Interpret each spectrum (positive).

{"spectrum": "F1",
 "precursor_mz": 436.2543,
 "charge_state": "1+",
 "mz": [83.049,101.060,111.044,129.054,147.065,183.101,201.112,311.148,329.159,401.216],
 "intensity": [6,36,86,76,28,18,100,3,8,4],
 "ion": ["C5H7O+","C5H9O2+","C6H7O2+","","C6H11O4+","C10H15O3+","C10H17O4+","","",""]}
ID: Tentatively (AA-BD)2 linear, O=C(O)CCCCC(=O)OCCCCOC(=O)CCCCC(=O)OCCCCO (C20H34O9, [M+NH4]+). Likely class: Hydroxy acids and derivatives. (p = 0.63). RT 7.4 min.
Candidates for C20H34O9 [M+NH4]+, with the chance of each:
- (AA-BD)2 linear, O=C(O)CCCCC(=O)OCCCCOC(=O)CCCCC(=O)OCCCCO 0.63
- something else 0.37

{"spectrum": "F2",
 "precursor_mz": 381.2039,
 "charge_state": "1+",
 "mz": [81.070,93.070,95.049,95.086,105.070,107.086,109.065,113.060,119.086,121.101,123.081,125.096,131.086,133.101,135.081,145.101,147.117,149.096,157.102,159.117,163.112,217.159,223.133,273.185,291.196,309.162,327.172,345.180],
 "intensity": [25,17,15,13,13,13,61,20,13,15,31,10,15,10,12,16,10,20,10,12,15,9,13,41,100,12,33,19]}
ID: Mass differences fit 3 H2O to 327.172. Small ions: 163.112 C11H15O+, 159.117 C12H15+, 157.102 C12H13+, 149.096 C10H13O+, 147.117 C11H15+, 145.101 C11H13+, 135.081 C9H11O+, 133.101 C10H13+, 131.086 C10H11+, 125.096 C8H13O+, 123.081 C8H11O+, 121.101 C9H13+, 119.086 C9H11+, 113.060 C6H9O2+, 109.065 C7H9O+, 107.086 C8H11+, 105.070 C8H9+, 95.086 C7H11+, 95.049 C6H7O+, 93.070 C7H9+, 81.070 C6H9+. Formula candidates: C22H30NaO4+ (95% of fragment height). RT 7.4 min.

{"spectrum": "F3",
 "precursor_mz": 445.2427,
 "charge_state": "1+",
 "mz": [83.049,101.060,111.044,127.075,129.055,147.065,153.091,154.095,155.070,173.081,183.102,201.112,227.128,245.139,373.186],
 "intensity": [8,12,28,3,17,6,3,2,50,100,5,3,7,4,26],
 "ion": ["C5H7O+","C5H9O2+","C6H7O2+","","","C6H11O4+","","","C8H11O3+","C8H13O4+","C10H15O3+","","C12H19O4+","C12H21O5+","C18H29O8+"]}
ID: Tentative composition C22H37O9+. Another ion of the same compound would help confirm this. (p = 0.62). RT 7.5 min.

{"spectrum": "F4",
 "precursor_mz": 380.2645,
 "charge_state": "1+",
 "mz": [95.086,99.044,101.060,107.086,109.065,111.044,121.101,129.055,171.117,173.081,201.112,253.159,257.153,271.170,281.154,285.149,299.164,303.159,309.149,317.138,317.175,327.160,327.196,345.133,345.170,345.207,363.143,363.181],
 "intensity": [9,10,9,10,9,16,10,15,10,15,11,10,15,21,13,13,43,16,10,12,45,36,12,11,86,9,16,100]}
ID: The ion is C18H38NO7+. This scan alone may not settle the call. Much of the strong signal is not assigned to this ion. RT 7.4 min.

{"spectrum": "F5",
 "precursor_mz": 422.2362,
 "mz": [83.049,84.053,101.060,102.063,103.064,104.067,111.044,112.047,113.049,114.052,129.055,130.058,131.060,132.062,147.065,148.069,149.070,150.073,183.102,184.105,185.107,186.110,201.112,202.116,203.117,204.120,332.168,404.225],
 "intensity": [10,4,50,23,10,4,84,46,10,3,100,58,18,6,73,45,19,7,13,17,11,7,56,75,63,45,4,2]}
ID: Small ions: 147.065 C6H11O4+, 111.044 C6H7O2+, 101.060 C5H9O2+, 83.049 C5H7O+. RT 7.5 min.

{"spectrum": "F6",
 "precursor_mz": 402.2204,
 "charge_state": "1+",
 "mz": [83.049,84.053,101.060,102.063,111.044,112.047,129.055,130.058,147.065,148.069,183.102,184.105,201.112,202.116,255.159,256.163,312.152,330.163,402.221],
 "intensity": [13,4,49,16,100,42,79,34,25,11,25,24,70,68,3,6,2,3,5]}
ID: [M+H]+ of C20H32O8, probably (AA-BD)2 cylic, O=C1CCCCC(=O)OCCCCOC(=O)CCCCC(=O)OCCCCO1. Likely class: Carboxylic acids and derivatives. The selected precursor is its M+1 isotope peak. (p = 0.72). RT 7.4 min.

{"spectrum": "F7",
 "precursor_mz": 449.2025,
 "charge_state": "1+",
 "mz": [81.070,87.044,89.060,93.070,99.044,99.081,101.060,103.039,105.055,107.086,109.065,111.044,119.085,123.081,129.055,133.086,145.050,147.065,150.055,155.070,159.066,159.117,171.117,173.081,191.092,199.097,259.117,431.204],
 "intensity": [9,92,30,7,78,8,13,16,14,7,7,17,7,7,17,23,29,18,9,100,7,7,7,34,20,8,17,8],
 "ion": ["C6H9+","C4H7O2+","C4H9O2+","C7H9+","C5H7O2+","C6H11O+","C5H9O2+","C4H7O3+","C4H9O3+","C8H11+","C7H9O+","C6H7O2+","C9H11+","C8H11O+","","C6H13O3+","C6H9O4+","C6H11O4+","","C8H11O3+","C7H11O4+","C12H15+","C13H15+","C8H13O4+","C8H15O5+","C10H15O4+","C12H19O6+",""]}
ID: Tentatively CC(O)CC(=O)OC(C)CC(=O)OC(C)CC(=O)OC(C)CC(=O)OC(C)CC(=O)O or a related isomer (C20H32O11, [M+H]+). Likely class: Carboxylic acids and derivatives. (p = 0.51). RT 7.4 min.
Candidates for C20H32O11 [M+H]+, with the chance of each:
- CC(O)CC(=O)OC(C)CC(=O)OC(C)CC(=O)OC(C)CC(=O)OC(C)CC(=O)O 0.16
- something else 0.84

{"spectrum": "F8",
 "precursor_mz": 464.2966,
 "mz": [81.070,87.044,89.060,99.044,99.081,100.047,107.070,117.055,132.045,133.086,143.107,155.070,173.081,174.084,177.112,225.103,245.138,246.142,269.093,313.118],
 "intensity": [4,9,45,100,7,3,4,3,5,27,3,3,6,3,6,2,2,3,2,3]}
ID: Small ions: 173.081 C8H13O4+, 133.086 C6H13O3+, 99.081 C6H11O+, 99.044 C5H7O2+, 89.060 C4H9O2+, 87.044 C4H7O2+. Formula candidates: C21H42N3O8+ (85% of fragment height). RT 7.3 min.

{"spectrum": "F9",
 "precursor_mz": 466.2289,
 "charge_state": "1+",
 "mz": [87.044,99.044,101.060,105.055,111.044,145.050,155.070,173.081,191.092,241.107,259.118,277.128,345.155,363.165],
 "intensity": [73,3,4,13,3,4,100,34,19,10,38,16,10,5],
 "ion": ["C4H7O2+","","C5H9O2+","C4H9O3+","","C6H9O4+ (*CC(=O)OC(C)CC(=O)O)","C8H11O3+","C8H13O4+","C8H15O5+","C12H17O5+","C12H19O6+","C12H21O7+","C16H25O8+","C16H27O9+"]}
ID: [M+NH4]+ of C20H32O11, probably CC(O)CC(=O)OC(C)CC(=O)OC(C)CC(=O)OC(C)CC(=O)OC(C)CC(=O)O. Likely class: Carboxylic acids and derivatives. (p = 0.74). RT 7.3 min.
Candidates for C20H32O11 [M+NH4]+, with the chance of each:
- CC(O)CC(=O)OC(C)CC(=O)OC(C)CC(=O)OC(C)CC(=O)OC(C)CC(=O)O 0.74
- something else 0.26

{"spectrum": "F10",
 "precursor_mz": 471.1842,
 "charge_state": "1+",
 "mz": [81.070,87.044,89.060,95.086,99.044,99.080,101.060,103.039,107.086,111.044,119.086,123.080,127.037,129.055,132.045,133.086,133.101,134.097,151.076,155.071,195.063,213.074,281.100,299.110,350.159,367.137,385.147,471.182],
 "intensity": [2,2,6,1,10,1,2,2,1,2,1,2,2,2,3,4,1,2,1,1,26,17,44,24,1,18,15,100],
 "ion": ["C6H9+","C4H7O2+","C4H9O2+","","C5H7O2+","","C5H9O2+","C4H7O3+","","C6H7O2+","","","","","","C6H13O3+ (*C(C)OC(=O)CC(C)O)","","","","","C8H12NaO4+","C8H14NaO5+","C12H18NaO6+","C12H20NaO7+","","C16H24NaO8+","C16H26NaO9+","C20H32NaO11+ (precursor)"]}
ID: [M+Na]+ of C20H32O11, probably CC(O)CC(=O)OC(C)CC(=O)OC(C)CC(=O)OC(C)CC(=O)OC(C)CC(=O)O. Likely class: Carboxylic acids and derivatives. (p = 0.76). RT 7.4 min.
Candidates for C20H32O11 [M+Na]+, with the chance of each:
- CC(O)CC(=O)OC(C)CC(=O)OC(C)CC(=O)OC(C)CC(=O)OC(C)CC(=O)O 0.76
- something else 0.24

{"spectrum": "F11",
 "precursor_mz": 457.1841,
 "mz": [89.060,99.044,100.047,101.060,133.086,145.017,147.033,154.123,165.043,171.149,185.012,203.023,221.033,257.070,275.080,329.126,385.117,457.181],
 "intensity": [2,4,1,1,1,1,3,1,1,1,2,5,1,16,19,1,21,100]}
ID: The ion is C20H34KO9+. Another ion of the same compound would help confirm this. RT 7.5 min.

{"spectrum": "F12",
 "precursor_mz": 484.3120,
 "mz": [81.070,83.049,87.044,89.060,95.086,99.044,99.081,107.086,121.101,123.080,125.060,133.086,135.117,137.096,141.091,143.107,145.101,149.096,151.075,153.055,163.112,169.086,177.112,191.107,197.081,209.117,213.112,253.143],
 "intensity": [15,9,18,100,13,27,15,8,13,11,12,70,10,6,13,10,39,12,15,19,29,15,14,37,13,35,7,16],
 "ion": ["C6H9+","C5H7O+","C4H7O2+","C4H9O2+","C7H11+","C5H7O2+","C6H11O+","C8H11+","C9H13+","C8H11O+","C7H9O2+","C6H13O3+","C10H15+","C9H13O+","C8H13O2+","C8H15O2+","C11H13+","C10H13O+","C9H11O2+","C8H9O3+","C11H15O+","C9H13O3+","C8H17O4+","C12H15O2+","C10H13O4+","C12H17O3+","C11H17O4+","C14H21O4+"]}
ID: Ion C22H46NO10+, likely [M+NH4]+ of C22H42O10; structure open. (p = 0.80). RT 7.4 min.

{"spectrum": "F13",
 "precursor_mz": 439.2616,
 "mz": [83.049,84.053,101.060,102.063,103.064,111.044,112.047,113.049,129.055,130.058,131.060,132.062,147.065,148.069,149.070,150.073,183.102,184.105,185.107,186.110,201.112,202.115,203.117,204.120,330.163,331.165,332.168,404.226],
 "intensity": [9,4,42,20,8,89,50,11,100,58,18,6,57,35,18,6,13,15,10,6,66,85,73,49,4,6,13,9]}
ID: Small ions: 147.065 C6H11O4+, 111.044 C6H7O2+, 101.060 C5H9O2+, 83.049 C5H7O+. RT 7.4 min.

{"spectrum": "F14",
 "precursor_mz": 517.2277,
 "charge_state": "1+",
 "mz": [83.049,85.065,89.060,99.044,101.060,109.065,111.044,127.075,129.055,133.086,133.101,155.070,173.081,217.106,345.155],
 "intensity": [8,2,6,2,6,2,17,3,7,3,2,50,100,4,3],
 "ion": ["C5H7O+","","C4H9O2+","","C5H9O2+","","C6H7O2+","","","","","C8H11O3+","C8H13O4+","",""]}
ID: Ion C24H37O12+, likely [M+H]+ of C24H36O12; structure open. (p = 0.80). RT 7.4 min.
Candidates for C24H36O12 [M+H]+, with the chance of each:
- O=C1CCCCC(=O)OCCOC(=O)CCCCC(=O)OCCOC(=O)CCCCC(=O)OCCO1 (in silico) 0.20
- something else 0.80

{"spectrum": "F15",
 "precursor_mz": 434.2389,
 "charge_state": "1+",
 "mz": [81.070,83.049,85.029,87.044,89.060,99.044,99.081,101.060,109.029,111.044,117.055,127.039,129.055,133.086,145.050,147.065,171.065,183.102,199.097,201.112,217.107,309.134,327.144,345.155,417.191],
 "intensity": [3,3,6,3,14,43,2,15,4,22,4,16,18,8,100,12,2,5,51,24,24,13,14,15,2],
 "ion": ["","","C4H5O2+","","C4H9O2+","C5H7O2+","","C5H9O2+","","C6H7O2+","C5H9O3+","C6H7O3+","","C6H13O3+","C6H9O4+","C6H11O4+","","C10H15O3+","C10H15O4+","C10H17O4+","C10H17O5+","","","C16H25O8+",""]}
ID: Ion C20H36NO9+, likely [M+NH4]+ of C20H32O9; structure open. (p = 0.87). RT 7.4 min.

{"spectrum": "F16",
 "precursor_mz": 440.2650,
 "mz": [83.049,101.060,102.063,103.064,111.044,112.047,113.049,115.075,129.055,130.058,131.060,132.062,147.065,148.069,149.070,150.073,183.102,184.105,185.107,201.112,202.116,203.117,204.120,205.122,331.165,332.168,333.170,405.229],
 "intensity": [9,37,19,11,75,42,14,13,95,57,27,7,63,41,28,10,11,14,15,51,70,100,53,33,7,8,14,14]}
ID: Tentative composition C23H38NO7+. This scan alone may not settle the call. Much of the strong signal is not assigned to this ion. RT 7.5 min.

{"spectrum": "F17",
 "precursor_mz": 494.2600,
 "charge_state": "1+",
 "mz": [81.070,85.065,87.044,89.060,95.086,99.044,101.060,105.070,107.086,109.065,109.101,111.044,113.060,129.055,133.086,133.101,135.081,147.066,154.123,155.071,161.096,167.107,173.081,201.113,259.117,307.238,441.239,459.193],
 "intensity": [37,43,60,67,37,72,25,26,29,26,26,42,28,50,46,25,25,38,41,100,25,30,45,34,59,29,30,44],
 "ion": ["C6H9+","C5H9O+","C4H7O2+","C4H9O2+","C7H11+","C5H7O2+","C5H9O2+","C8H9+","C8H11+","C7H9O+","C8H13+","C6H7O2+","C6H9O2+","","C6H13O3+","C10H13+","C9H11O+","C6H11O4+","C9H16NO+","C8H11O3+","C11H13O+","C10H15O2+","C8H13O4+","C10H17O4+","","","",""]}
ID: The ion is C22H40NO11+. Likely class: Carboxylic acids and derivatives. This scan alone may not settle the call. (p = 0.97). RT 7.4 min.

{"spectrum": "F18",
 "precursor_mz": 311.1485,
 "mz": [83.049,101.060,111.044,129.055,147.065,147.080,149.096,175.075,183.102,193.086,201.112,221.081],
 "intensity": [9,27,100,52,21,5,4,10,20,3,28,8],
 "ion": ["C5H7O+","C5H9O2+","C6H7O2+","","C6H11O4+","C10H11O+","","C11H11O2+","C10H15O3+","","C10H17O4+","C12H13O4+"]}
ID: Tentative composition C16H23O6+. This scan alone may not settle the call. (p = 0.58). RT 7.5 min.

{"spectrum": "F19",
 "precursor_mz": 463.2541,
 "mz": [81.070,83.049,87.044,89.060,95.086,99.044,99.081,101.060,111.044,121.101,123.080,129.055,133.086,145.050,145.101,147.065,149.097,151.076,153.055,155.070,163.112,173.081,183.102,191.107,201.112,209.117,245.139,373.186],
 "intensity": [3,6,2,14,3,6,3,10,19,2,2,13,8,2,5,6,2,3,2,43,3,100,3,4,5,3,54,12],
 "ion": ["","C5H7O+","","C4H9O2+","","C5H7O2+","","C5H9O2+","C6H7O2+","","","","C6H13O3+","","C11H13+","C6H11O4+","","","","C8H11O3+","","C8H13O4+","","","C10H17O4+","","C12H21O5+","C18H29O8+"]}
ID: Ion C22H39O10+, likely [M+H]+ of C22H38O10; structure open. (p = 0.85). RT 7.3 min.

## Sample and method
Source given for the study: environmental samples
Acquired on: Q Exactive
Study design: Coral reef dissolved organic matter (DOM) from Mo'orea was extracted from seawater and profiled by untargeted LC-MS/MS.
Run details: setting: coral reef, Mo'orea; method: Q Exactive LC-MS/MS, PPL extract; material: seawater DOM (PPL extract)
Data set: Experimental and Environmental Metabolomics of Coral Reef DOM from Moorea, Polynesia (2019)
